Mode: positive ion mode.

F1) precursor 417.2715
Top [over 50%]: m/z 72.0811 [C4H10N+],86.0966 [C5H12N+]
High [15 to 50%]: m/z 187.0719 [C7H11N2O4+],201.1241 [C9H17N2O3+]
Mid [4 to 15%]: m/z 56.0500 [C3H6N+],70.0655 [C4H8N+],73.0845,74.0604 [C3H8NO+],84.0810 [C5H10N+],87.0999,102.0551 [C4H8NO2+],104.0530,120.0812 [C8H10N+],129.1027 [C6H13N2O+],132.1024 [C6H14NO2+],136.0763 [C8H10NO+],141.0664 [C6H9N2O2+],143.1184 [C7H15N2O+],157.1337 [C8H17N2O+],159.0766 [C6H11N2O3+],173.1289 [C8H17N2O2+],183.1134 [C9H15N2O2+],185.1291 [C9H17N2O2+],215.1393 [C10H19N2O3+],217.1549 [C10H21N2O3+],231.1706 [C11H23N2O3+],233.1500 [C10H21N2O4+],286.1400 [C12H20N3O5+]
Result: Ion C19H37N4O6+, likely [M+H]+ of C19H36N4O6; structure open. Estimated probability 0.76. Observed at 1.9 min.

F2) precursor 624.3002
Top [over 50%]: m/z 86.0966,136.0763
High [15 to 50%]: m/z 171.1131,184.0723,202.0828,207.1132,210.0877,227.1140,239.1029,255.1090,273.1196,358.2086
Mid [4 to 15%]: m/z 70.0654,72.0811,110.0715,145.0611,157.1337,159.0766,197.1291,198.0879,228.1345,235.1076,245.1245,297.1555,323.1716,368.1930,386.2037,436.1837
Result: Low-mass fragments fit 159.0766 C6H11N2O3+, 145.0611 C5H9N2O3+, 136.0763 C8H10NO+, 110.0715 C5H8N3+, 86.0966 C5H12N+, 72.0811 C4H10N+, 70.0654 C4H8N+. Possible markers: 136.0763 (tyrosine immonium). Observed at 1.7 min.

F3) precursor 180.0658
Top [over 50%]: m/z 56.9654,94.0653 [C6H8N+]
High [15 to 50%]: m/z 97.9915,116.0023,136.0763 [C8H10NO+],180.0660 [C9H10NO3+ precursor]
Mid [4 to 15%]: m/z 70.9422,95.0686,111.9687,112.9671,129.9795,135.0810,138.0556 [C7H8NO2+],162.0551 [C9H8NO2+],164.0708
Low [up to 4%]: m/z 116.9722,119.0496,120.0448,120.0812,121.0653,123.0444,138.0920,139.9639,139.9828,157.9741,165.0551
Result: Likely 4-Acetamidobenzoic acid, CC(=O)Nc1ccc(C(=O)O)cc1 (C9H9NO3, [M+H]+). Estimated probability 0.80. Observed at 1.9 min.
Ranked candidates for C9H9NO3 [M+H]+: 0.80 4-Acetamidobenzoic acid, CC(=O)Nc1ccc(C(=O)O)cc1 | 0.20 other

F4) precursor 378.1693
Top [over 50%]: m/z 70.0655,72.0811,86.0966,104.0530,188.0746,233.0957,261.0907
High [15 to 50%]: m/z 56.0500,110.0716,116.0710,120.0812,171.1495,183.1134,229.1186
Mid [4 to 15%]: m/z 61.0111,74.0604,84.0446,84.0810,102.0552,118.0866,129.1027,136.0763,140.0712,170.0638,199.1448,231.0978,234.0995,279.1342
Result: Candidate ion formulas, none certain: C15H28N3O6S+ 0.47. Low-mass fragments fit 171.1495 C9H19N2O+, 140.0712 C7H10NO2+, 136.0763 C8H10NO+, 129.1027 C6H13N2O+, 120.0812 C8H10N+, 118.0866 C5H12NO2+, 116.0710 C5H10NO2+, 110.0716 C5H8N3+, 102.0552 C4H8NO2+, 86.0966 C5H12N+, 84.0810 C5H10N+, 84.0446 C4H6NO+, 74.0604 C3H8NO+, 72.0811 C4H10N+, 70.0655 C4H8N+, 56.0500 C3H6N+. Possible markers: 120.0812 (phenylalanine immonium), 110.0716 (histidine immonium), 86.0966 (leucine or isoleucine immonium). Observed at 1.7 min.

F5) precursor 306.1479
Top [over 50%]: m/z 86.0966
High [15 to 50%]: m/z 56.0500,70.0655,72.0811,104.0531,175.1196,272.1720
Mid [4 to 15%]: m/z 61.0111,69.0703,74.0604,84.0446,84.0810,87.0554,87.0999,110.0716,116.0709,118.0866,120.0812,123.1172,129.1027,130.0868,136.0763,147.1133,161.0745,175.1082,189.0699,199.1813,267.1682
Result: Candidate ion formulas, none certain: C12H24N3O4S+ 0.11. Low-mass fragments fit 129.1027 C6H13N2O+, 123.1172 C9H15+, 120.0812 C8H10N+, 118.0866 C5H12NO2+, 116.0709 C5H10NO2+, 110.0716 C5H8N3+, 86.0966 C5H12N+, 84.0810 C5H10N+, 74.0604 C3H8NO+, 72.0811 C4H10N+, 70.0655 C4H8N+, 69.0703 C5H9+, 56.0500 C3H6N+. Possible markers: 86.0966 (leucine or isoleucine immonium), 70.0655 (proline immonium). Observed at 1.6 min.

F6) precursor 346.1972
Top [over 50%]: m/z 72.0811 [C4H10N+],86.0965 [C5H12N+],201.1241 [C9H17N2O3+]
High [15 to 50%]: m/z 70.0655 [C4H8N+],120.0811 [C8H10N+],187.1082 [C8H15N2O3+],215.1028 [C9H15N2O4+],229.1185 [C10H17N2O4+]
Mid [4 to 15%]: m/z 84.0445 [C4H6NO+],84.0809 [C5H10N+],87.0999,88.0393 [C3H6NO2+],104.0529,110.0715 [C5H8N3+],116.0709 [C5H10NO2+],118.0865 [C5H12NO2+],129.1026 [C6H13N2O+],132.1024 [C6H14NO2+],136.0762 [C8H10NO+],141.1028 [C7H13N2O+],143.1183 [C7H15N2O+],156.0770 [C6H10N3O2+],169.0972 [C8H13N2O2+],183.1131 [C9H15N2O2+],202.1277,203.1218,247.1292 [C10H19N2O5+],267.2068
Result: [M+H]+ of C15H27N3O6; a weak lead is Leu-Asp-Val, CC(C)CC(N)C(=O)NC(CC(=O)O)C(=O)NC(C(=O)O)C(C)C or something close to it. Estimated probability 0.51. Observed at 2.0 min.

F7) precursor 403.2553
Top [over 50%]: m/z 86.0966 [C5H12N+],143.1184 [C7H15N2O+],187.1448 [C9H19N2O2+]
High [15 to 50%]: m/z 70.0655 [C4H8N+],72.0811 [C4H10N+],74.0604 [C3H8NO+],132.1025 [C6H14NO2+],171.1131 [C8H15N2O2+],189.1241 [C8H17N2O3+],215.1394 [C10H19N2O3+],233.1500 [C10H21N2O4+],272.1609 [C12H22N3O4+]
Mid [4 to 15%]: m/z 75.0556 [C2H7N2O+],84.0446 [C4H6NO+],84.0810 [C5H10N+],87.0999,101.0712 [C4H9N2O+],110.0716 [C5H8N3+],116.0709 [C5H10NO2+],120.0812 [C8H10N+],129.1027 [C6H13N2O+],136.0763 [C8H10NO+],157.1337 [C8H17N2O+],173.1289 [C8H17N2O2+],188.1482,196.0977 [C10H14NO3+],201.1241 [C9H17N2O3+],234.1538
Result: Tentative composition C18H35N4O6+. Estimated probability 0.60. Observed at 2.3 min.

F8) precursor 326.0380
Top [over 50%]: m/z 233.0369 [C9H7N5OS+•],308.0273 [C11H10N5O2S2+],326.0379 [C11H12N5O3S2+ precursor]
High [15 to 50%]: m/z 70.0655 [C4H8N+],86.0966,120.0812 [C8H10N+],232.0290 [C9H6N5OS+],246.0446 [C10H8N5OS+],260.0240 [C10H6N5O2S+],261.0318 [C10H7N5O2S+•]
Mid [4 to 15%]: m/z 72.0811,84.0809,110.0716 [C5H8N3+],121.0844,129.1026,130.0867,136.0762 [C8H10NO+],147.1133,233.1649,234.0441 [C9H8N5OS+],262.0375,265.0089,279.0246 [C10H9N5OS2+•],279.9961 [C9H6N5O2S2+],280.0323 [C10H10N5OS2+],295.0194 [C10H9N5O2S2+•],309.0304,310.0224
Result: Likely Urothion, CSc1c(C(O)CO)sc2nc3nc(N)[nH]c(=O)c3nc12 (C11H11N5O3S2, [M+H]+). Estimated probability 0.77. Observed at 1.5 min.
Ranked candidates for C11H11N5O3S2 [M+H]+: 0.77 Urothion, CSc1c(C(O)CO)sc2nc3nc(N)[nH]c(=O)c3nc12 | 0.23 other

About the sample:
Species: Mus musculus
MS platform: Q Exactive
This injection: material: feces
Title: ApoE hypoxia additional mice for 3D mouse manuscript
